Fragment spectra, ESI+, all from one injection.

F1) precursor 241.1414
very strong, >60%: [241.141 [precursor]]
medium, 5-25%: [97.065 [C6H9O+] 99.044 [C5H7O2+] 101.060 [C5H9O2+] 111.081 [C7H11O+] 123.081 [C8H11O+] 126.055 143.107 [C8H15O2+ (loss of C3H7NaO2)] 149.096 [C10H13O+ (loss of CH9NaO3)] 207.138]
Call: Ion C11H22NaO4+, likely [M+Na]+ of C11H22O4; structure open. Another ion of the same compound would help confirm this. Confidence 0.73. Observed at 2.3 min.

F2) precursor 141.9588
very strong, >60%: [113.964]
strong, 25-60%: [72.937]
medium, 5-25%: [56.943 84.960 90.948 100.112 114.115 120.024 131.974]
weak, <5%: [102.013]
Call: Likely inorganic or metal-containing ion. Confidence 0.80. Observed at 2.3 min.

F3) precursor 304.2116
very strong, >60%: [207.138 [C13H19O2+ (loss of C2H11NO3)]]
strong, 25-60%: [90.977 101.060 [C5H9O2+] 149.096 [C10H13O+] 197.045]
medium, 5-25%: [72.081 99.044 [C5H7O2+] 125.096 [C8H13O+] 225.149 [C13H21O3+ (loss of C2H9NO2)] 243.159 [C13H23O4+ (loss of C2H7NO)]]
Call: Ion C15H30NO5+, likely [M+NH4]+ of C15H26O5; structure open. This scan alone may not settle the call. Confidence 0.79. Observed at 2.3 min.

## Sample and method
Species: Homo sapiens
Instrument: Q Exactive
Preparation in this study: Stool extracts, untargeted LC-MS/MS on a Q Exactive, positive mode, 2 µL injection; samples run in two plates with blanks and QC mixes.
Clinical group: schizophrenia
Method: positive mode, Q Exactive
Material: stool
Project: Schizophrenia and aging study
